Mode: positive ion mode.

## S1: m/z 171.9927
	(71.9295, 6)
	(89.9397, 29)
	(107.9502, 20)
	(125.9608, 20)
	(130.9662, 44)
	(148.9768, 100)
Likely inorganic or metal-containing ion. Estimated probability 0.80. Retention 1.7 min.

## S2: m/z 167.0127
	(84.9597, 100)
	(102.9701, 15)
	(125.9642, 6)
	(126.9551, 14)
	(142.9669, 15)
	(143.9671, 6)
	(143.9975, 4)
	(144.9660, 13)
Likely inorganic or metal-containing ion. Estimated probability 0.80. Retention 1.6 min.

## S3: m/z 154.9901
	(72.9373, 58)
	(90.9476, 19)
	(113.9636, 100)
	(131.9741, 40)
Likely inorganic or metal-containing ion. Estimated probability 0.80. Retention 1.1 min.

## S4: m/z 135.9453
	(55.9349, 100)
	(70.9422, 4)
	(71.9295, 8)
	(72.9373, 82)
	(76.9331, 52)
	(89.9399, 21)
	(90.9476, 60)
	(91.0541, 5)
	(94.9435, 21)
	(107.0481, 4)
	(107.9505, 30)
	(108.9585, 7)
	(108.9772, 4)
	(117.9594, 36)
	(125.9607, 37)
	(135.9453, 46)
Likely inorganic or metal-containing ion. Estimated probability 0.80. Retention 1.1 min.

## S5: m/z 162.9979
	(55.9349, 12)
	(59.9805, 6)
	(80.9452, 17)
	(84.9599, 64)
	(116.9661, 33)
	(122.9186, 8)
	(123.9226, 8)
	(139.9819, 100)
Likely inorganic or metal-containing ion. Estimated probability 0.80. Retention 1.1 min.

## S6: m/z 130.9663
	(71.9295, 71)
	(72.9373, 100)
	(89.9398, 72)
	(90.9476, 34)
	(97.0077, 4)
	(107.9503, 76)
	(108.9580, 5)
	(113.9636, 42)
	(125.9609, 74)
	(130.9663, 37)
Likely inorganic or metal-containing ion. Estimated probability 0.80. Retention 1.6 min.

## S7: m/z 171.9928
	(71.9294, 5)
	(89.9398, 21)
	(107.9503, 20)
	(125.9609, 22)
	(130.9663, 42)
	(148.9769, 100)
Likely inorganic or metal-containing ion. Estimated probability 0.80. Retention 1.2 min.

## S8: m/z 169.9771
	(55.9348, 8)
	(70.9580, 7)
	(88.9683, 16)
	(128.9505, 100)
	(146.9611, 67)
Likely inorganic or metal-containing ion. Estimated probability 0.80. Retention 1.7 min.

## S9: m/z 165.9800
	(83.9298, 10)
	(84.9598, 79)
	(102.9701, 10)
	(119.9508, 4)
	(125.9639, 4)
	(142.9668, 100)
Likely inorganic or metal-containing ion. Estimated probability 0.80. Retention 1.3 min.

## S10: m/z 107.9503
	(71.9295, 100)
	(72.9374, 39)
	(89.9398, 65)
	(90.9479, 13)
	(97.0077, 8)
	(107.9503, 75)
Likely inorganic or metal-containing ion. Estimated probability 0.80. Retention 1.4 min.

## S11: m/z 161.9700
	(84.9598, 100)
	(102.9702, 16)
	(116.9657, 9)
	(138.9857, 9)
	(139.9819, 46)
Likely inorganic or metal-containing ion. Estimated probability 0.65. Retention 1.5 min.

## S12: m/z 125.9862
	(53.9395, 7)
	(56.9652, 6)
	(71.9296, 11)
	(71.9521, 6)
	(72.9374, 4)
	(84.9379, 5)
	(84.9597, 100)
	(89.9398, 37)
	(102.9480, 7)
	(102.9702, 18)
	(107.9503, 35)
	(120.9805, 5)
Likely inorganic or metal-containing ion. Estimated probability 0.80. Retention 1.1 min.

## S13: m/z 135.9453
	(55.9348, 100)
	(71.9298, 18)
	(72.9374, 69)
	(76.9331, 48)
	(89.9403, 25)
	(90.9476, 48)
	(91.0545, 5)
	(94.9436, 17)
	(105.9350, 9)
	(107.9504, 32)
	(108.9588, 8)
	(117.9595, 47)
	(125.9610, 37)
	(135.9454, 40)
Likely inorganic or metal-containing ion. Estimated probability 0.80. Retention 1.6 min.

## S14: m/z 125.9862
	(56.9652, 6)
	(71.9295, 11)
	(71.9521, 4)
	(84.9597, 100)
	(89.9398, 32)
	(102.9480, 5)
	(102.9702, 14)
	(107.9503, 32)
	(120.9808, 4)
Likely inorganic or metal-containing ion. Estimated probability 0.80. Retention 1.6 min.

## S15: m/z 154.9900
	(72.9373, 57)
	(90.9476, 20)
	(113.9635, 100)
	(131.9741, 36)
Likely inorganic or metal-containing ion. Estimated probability 0.80. Retention 1.6 min.

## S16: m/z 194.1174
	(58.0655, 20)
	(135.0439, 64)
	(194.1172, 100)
Tentatively (4-carboxyphenyl)methyl-trimethylazanium, C[N+](C)(C)Cc1ccc(C(=O)O)cc1 (C11H16NO2, [M]+). Estimated probability 0.58. Retention 1.6 min.
Possible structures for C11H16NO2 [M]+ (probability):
(4-carboxyphenyl)methyl-trimethylazanium, C[N+](C)(C)Cc1ccc(C(=O)O)cc1, p=0.58
(3-carboxyphenyl)methyl-trimethylazanium, C[N+](C)(C)Cc1cccc(C(=O)O)c1, p=0.06
not listed, p=0.36
Assigned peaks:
58.0655: C3H8N+ (C8H8O2 lost)
135.0439: C8H7O2+ (C3H9N lost)
194.1172: C11H16NO2+ (precursor)

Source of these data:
Instrument: Q Exactive
This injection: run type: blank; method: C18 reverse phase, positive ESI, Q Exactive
Dataset: ABX 3D Mouse Plates 17-21
Keywords: Antibiotics, mouse models
